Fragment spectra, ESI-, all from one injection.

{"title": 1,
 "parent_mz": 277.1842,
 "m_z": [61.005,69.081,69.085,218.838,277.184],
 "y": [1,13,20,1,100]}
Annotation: Ion formula C14H29O3S-; adduct and structure open. A better scan would help confirm this. Observed at 1.7 min. Collision energy 21.5.

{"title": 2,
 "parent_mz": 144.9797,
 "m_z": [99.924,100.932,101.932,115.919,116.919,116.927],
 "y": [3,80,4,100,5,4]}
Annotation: Reads as inorganic or metal-containing ion. The spectrum may be mixed. Observed at 1.7 min. Collision energy 21.5.

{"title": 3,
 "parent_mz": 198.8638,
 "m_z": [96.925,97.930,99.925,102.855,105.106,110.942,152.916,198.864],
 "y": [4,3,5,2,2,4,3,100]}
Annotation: Reads as inorganic or metal-containing ion. Observed at 1.7 min. Collision energy 21.5.

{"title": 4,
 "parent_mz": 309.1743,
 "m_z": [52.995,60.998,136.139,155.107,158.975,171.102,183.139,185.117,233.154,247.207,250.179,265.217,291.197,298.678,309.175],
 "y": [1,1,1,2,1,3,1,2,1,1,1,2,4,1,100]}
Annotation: Tentative composition C14H29O5S-. This spectrum alone may not be enough to confirm it. Observed at 1.7 min. Collision energy 21.5.

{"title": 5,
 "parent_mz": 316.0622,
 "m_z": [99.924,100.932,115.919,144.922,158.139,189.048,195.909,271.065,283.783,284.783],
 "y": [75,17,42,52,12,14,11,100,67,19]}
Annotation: Reads as inorganic or metal-containing ion. Observed at 1.8 min. Collision energy 21.5.

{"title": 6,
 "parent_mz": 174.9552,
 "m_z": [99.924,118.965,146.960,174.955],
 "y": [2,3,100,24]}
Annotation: Reads as inorganic or metal-containing ion. Observed at 1.6 min. Collision energy 21.5.

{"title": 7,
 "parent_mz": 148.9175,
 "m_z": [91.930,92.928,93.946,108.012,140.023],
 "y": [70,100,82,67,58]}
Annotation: Reads as inorganic or metal-containing ion. Observed at 1.7 min. Collision energy 21.5.

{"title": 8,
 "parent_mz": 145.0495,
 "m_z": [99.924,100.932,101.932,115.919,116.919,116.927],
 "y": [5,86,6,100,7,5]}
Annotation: Reads as inorganic or metal-containing ion. The spectrum may be mixed. Observed at 1.7 min. Collision energy 21.5.

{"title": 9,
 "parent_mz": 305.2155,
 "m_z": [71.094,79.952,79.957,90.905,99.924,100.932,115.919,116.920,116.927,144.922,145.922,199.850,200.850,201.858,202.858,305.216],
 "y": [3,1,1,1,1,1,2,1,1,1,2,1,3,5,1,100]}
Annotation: Tentative composition C16H33O3S-. Observed at 1.8 min. Collision energy 21.5.

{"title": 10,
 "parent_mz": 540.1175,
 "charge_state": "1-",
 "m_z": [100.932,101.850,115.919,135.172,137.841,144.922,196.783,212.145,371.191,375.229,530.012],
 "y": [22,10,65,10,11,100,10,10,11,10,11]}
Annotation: Reads as inorganic or metal-containing ion. A better scan would help confirm this. Observed at 1.6 min. Collision energy 21.5.

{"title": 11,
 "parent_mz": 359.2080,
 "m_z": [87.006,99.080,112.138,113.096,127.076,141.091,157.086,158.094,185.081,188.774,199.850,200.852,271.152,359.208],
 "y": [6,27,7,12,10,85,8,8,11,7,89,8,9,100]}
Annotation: Tentative composition C18H31O7-. A better scan would help confirm this. Observed at 1.7 min. Collision energy 21.5.

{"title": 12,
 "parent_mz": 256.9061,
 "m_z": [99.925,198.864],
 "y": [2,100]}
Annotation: Reads as inorganic or metal-containing ion. A better scan would help confirm this. Observed at 1.7 min. Collision energy 21.5.

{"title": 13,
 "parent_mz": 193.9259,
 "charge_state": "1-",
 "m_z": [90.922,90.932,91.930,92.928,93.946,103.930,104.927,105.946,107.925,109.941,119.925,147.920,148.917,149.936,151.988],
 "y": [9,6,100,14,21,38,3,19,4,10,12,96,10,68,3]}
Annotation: Reads as inorganic or metal-containing ion. Observed at 1.7 min. Collision energy 21.5.

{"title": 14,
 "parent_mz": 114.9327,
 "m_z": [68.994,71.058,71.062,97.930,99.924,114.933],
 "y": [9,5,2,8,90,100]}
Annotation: Reads as inorganic or metal-containing ion. A better scan would help confirm this. Observed at 1.7 min. Collision energy 21.5.

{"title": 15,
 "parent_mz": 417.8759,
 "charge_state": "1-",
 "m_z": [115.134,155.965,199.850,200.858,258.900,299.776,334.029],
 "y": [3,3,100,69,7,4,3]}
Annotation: Reads as inorganic or metal-containing ion. Observed at 1.7 min. Collision energy 21.5.

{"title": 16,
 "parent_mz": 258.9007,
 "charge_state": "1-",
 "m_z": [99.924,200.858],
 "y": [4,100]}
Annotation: Reads as inorganic or metal-containing ion. A better scan would help confirm this. Observed at 1.7 min. Collision energy 21.5.

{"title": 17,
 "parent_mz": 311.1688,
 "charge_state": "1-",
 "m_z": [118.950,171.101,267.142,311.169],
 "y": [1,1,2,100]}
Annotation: Tentative composition C17H27O3S-. A better scan would help confirm this. Observed at 1.6 min. Collision energy 21.5.
Peak formulas, by exact mass: m/z 267.142 C15H23O2S-; m/z 311.169 precursor

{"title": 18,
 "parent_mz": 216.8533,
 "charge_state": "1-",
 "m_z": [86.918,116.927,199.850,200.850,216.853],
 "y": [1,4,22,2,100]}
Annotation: Reads as inorganic or metal-containing ion. Observed at 1.7 min. Collision energy 21.5.

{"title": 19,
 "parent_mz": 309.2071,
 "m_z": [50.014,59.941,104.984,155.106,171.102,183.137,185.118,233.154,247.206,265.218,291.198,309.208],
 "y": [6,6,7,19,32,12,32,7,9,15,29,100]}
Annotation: Ion C18H29O4-, likely [M-H]- of C18H30O4; structure open. The spectrum may be mixed. Observed at 1.7 min. Collision energy 21.5.

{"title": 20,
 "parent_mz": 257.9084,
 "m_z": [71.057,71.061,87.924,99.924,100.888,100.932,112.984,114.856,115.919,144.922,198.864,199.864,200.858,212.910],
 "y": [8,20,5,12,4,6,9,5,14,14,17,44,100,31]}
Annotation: Reads as inorganic or metal-containing ion. Observed at 1.7 min. Collision energy 21.5.

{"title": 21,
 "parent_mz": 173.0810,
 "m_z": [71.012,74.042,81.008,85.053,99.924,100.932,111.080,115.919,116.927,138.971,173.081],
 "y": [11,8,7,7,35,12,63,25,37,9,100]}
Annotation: Reads as inorganic or metal-containing ion. Observed at 1.7 min. Collision energy 21.5.

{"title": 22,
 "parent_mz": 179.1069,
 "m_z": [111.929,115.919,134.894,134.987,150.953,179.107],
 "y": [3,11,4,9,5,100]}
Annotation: Reads as inorganic or metal-containing ion. Observed at 1.7 min. Collision energy 21.5.

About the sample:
Sample origin: Solanum lycopersicum
MS platform: Thermo Q Exactive Plus Orbitrap
Material: roots
Extract: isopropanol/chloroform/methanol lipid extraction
Method: C30 reversed phase, negative mode
Strain: Moneymaker
Treatment: hypoxia (48 h waterlogging)
Dataset: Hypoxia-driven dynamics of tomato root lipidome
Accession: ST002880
